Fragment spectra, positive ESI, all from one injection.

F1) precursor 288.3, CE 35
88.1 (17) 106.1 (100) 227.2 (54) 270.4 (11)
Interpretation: Best ion formula, uncertain: C16H34NO3+. A better scan would help confirm this. Observed at 2258 s.

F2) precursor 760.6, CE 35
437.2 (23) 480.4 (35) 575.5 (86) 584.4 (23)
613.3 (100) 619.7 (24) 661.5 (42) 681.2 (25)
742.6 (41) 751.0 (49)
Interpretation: Best ion formula, uncertain: C42H83NO8P+. A better scan would help confirm this. Observed at 1909 s.

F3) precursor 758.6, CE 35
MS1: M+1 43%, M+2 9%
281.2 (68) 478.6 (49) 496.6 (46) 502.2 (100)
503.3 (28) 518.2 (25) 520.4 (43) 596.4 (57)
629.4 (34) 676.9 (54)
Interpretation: Best ion formula, uncertain: C42H81NO8P+. A better scan would help confirm this. Observed at 1785 s.

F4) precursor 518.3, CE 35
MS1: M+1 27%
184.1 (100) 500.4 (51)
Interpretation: Best ion formula, uncertain: C26H49NO7P+. A better scan would help confirm this. Observed at 2151 s.

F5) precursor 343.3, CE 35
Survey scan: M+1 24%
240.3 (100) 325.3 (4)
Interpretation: Composition C19H39N2O3+; not identified further. Class: Carboxylic acids and derivatives. A better scan would help confirm this. Confidence 0.98. Observed at 1849 s.

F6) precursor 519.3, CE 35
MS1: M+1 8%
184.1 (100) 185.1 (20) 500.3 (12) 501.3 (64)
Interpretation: Tentatively the lipid LPC 18:3 (C26H48NO7P, [M+H]+). What was isolated is the M+1 isotope of that ion. Confidence 0.65. Observed at 2156 s.

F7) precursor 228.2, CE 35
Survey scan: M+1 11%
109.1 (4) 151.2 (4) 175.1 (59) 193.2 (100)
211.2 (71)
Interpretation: Best ion formula, uncertain: C13H26NO2+. A better scan would help confirm this. Observed at 1977 s.

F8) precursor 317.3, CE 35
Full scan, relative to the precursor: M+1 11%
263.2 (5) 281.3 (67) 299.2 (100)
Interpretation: Best ion formula, uncertain: C18H38NO3+. What was isolated is the M+1 isotope of that ion. Observed at 1822 s.

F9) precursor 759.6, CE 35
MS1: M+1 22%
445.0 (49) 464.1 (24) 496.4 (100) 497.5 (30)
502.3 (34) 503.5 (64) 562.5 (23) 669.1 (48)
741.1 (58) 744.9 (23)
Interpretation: Best ion formula, uncertain: C42H81NO8P+. What was isolated is the M+1 isotope of that ion. Observed at 1836 s.

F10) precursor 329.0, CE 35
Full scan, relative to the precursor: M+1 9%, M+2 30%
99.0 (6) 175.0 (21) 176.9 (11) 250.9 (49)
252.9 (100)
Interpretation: Likely inorganic or metal-containing ion. Confidence 0.80. Observed at 2176 s.

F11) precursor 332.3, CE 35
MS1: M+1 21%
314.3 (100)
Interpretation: Composition C19H42NO3+; not identified further. A better scan would help confirm this. Confidence 0.94. Observed at 1978 s.

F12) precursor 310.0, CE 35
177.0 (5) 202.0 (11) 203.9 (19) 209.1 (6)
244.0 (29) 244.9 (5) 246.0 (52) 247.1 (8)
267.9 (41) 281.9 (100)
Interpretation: Likely inorganic or metal-containing ion. A better scan would help confirm this. Confidence 0.78. Observed at 1840 s.

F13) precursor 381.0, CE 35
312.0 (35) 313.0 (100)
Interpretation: Likely inorganic or metal-containing ion. A better scan would help confirm this. Confidence 0.78. Observed at 1916 s.

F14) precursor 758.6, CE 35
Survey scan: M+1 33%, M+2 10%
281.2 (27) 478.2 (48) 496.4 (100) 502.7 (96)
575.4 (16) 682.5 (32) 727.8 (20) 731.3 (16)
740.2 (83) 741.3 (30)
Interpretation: Best ion formula, uncertain: C42H81NO8P+. Observed at 1807 s.

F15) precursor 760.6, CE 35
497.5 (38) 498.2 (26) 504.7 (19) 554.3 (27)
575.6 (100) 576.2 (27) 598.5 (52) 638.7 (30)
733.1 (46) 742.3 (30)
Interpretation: Best ion formula, uncertain: C42H83NO8P+. A better scan would help confirm this. Observed at 1956 s.

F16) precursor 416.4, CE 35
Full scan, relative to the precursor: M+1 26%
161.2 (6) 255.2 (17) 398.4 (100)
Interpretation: Best ion formula, uncertain: C27H46NO2+. A better scan would help confirm this. Observed at 1706 s.

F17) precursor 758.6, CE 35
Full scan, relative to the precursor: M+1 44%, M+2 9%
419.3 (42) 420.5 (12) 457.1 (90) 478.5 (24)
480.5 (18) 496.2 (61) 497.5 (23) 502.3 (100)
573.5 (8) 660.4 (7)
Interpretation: Best ion formula, uncertain: C42H81NO8P+. A better scan would help confirm this. Observed at 2028 s.

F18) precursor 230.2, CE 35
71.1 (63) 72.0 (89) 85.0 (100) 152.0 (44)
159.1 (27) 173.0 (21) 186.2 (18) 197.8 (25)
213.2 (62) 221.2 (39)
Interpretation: Best ion formula, uncertain: C14H32NO+. Observed at 1844 s.

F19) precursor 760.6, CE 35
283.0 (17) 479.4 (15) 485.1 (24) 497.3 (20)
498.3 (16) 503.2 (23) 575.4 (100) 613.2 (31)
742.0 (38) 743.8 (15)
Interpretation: Best ion formula, uncertain: C42H83NO8P+. A better scan would help confirm this. Observed at 2031 s.

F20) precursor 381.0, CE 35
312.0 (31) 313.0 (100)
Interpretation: Likely inorganic or metal-containing ion. A better scan would help confirm this. Confidence 0.78. Observed at 1778 s.

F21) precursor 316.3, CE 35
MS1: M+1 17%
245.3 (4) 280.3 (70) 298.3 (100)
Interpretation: Best ion formula, uncertain: C18H38NO3+. A better scan would help confirm this. Observed at 1822 s.

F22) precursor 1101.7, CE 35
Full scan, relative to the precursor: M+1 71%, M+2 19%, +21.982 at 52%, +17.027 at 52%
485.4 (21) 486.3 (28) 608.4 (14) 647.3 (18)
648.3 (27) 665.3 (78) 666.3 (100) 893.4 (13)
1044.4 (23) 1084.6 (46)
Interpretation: Tentatively Aureobasidin A, CCC(C)C1NC(=O)C2CCCN2C(=O)C(Cc2ccccc2)N(C)C(=O)C(Cc2ccccc2)NC(=O)C(C(C)C)N(C)C(=O)C(C(C)CC)OC(=O)C(C(C)(C)O)N(C)C(=O)C(CC(C)C)NC(=O)C(C(C)C)N(C)C1=O or a related isomer (C60H92N8O11, [M+H]+). Confidence 0.56. Observed at 1739 s.
Candidates for C60H92N8O11 [M+H]+, with the chance of each: Aureobasidin A, CCC(C)C1NC(=O)C2CCCN2C(=O)C(Cc2ccccc2)N(C)C(=O)C(Cc2ccccc2)NC(=O)C(C(C)C)N(C)C(=O)C(C(C)CC)OC(=O)C(C(C)(C)O)N(C)C(=O)C(CC(C)C)NC(=O)C(C(C)C)N(C)C1=O 0.56; other 0.44

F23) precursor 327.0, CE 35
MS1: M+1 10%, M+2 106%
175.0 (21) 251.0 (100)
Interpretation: Likely inorganic or metal-containing ion. A better scan would help confirm this. Confidence 0.78. Observed at 2174 s.

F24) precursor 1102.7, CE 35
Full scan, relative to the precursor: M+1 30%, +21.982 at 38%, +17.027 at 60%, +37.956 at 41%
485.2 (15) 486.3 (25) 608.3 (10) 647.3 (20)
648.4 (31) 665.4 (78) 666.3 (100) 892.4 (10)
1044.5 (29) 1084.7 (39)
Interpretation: Tentatively Aureobasidin A, CCC(C)C1NC(=O)C2CCCN2C(=O)C(Cc2ccccc2)N(C)C(=O)C(Cc2ccccc2)NC(=O)C(C(C)C)N(C)C(=O)C(C(C)CC)OC(=O)C(C(C)(C)O)N(C)C(=O)C(CC(C)C)NC(=O)C(C(C)C)N(C)C1=O or a related isomer (C60H92N8O11, [M+H]+). What was isolated is the M+1 isotope of that ion. Confidence 0.52. Observed at 1675 s.

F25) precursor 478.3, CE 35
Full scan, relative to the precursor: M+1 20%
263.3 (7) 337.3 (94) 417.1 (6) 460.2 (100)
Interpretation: Best ion formula, uncertain: C23H45NO7P+. A better scan would help confirm this. Observed at 2269 s.

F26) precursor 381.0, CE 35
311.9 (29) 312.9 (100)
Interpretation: Likely inorganic or metal-containing ion. Confidence 0.80. Observed at 1850 s.

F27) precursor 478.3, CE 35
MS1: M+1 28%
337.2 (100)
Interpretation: Best ion formula, uncertain: C23H45NO7P+. A better scan would help confirm this. Observed at 2221 s.

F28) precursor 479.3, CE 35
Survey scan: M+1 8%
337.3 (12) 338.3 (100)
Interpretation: Tentatively the lipid LPE 18:2 (C23H44NO7P, [M+H]+). What was isolated is the M+1 isotope of that ion. Confidence 0.67. Observed at 2226 s.

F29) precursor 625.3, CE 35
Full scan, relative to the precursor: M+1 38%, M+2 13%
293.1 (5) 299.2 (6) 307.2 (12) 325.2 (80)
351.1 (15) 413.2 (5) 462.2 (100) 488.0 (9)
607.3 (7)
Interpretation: Tentatively Grossamide or its isomer, COc1cc(C2Oc3c(OC)cc(C=CC(=O)NCCc4ccc(O)cc4)cc3C2C(=O)NCCc2ccc(O)cc2)ccc1O or a related isomer (C36H36N2O8, [M+H]+). A better scan would help confirm this. Confidence 0.69. Observed at 1793 s.
Candidates for C36H36N2O8 [M+H]+, with the chance of each: Grossamide or its isomer, COc1cc(C2Oc3c(OC)cc(C=CC(=O)NCCc4ccc(O)cc4)cc3C2C(=O)NCCc2ccc(O)cc2)ccc1O 0.27; Heliotropamide, COc1cc(C=C2C(=O)N(CCc3ccc(O)cc3)C(c3ccc(O)c(OC)c3)C2C(=O)NCCc2ccc(O)cc2)ccc1O 0.04; COc1ccc(C2Oc3c(O)cc(C=CC(=O)NCCc4ccc(O)cc4)cc3C2C(=O)NCCc2ccc(O)cc2)cc1OC 0.04; COc1cc(O)cc(C2Oc3c(OC)cc(C=CC(=O)NCCc4ccc(O)cc4)cc3C2C(=O)NCCc2ccc(O)cc2)c1 0.03; other 0.62

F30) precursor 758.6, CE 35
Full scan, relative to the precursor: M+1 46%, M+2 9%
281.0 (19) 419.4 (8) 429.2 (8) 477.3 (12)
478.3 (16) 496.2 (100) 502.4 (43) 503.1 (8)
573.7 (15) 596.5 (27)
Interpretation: Best ion formula, uncertain: C42H81NO8P+. Observed at 1921 s.

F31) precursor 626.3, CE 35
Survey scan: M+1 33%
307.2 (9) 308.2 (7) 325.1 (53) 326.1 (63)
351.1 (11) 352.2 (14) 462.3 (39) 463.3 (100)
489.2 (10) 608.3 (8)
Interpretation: Tentatively Grossamide or its isomer, COc1cc(C2Oc3c(OC)cc(C=CC(=O)NCCc4ccc(O)cc4)cc3C2C(=O)NCCc2ccc(O)cc2)ccc1O or a related isomer (C36H36N2O8, [M+H]+). What was isolated is the M+1 isotope of that ion. Confidence 0.65. Observed at 1794 s.

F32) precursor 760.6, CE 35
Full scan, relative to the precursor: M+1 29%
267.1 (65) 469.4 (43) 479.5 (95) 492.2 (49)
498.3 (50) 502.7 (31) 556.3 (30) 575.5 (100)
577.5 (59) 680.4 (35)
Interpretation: Best ion formula, uncertain: C42H81NO8P+. What was isolated is the M+2 isotope of that ion. Observed at 2189 s.

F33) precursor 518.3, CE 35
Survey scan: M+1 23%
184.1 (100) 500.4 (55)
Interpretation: Composition C26H49NO7P+; not identified further. A better scan would help confirm this. Confidence 0.95. Observed at 2160 s.

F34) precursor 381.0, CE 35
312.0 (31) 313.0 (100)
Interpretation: Likely inorganic or metal-containing ion. A better scan would help confirm this. Confidence 0.78. Observed at 1711 s.

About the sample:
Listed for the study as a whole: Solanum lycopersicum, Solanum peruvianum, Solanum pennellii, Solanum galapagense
MS platform: LTQ-FT (Thermo Fisher Scientific)
Sample: organism: Solanum peruvianum; cultivar: LA3858; tissue: fruit
Title: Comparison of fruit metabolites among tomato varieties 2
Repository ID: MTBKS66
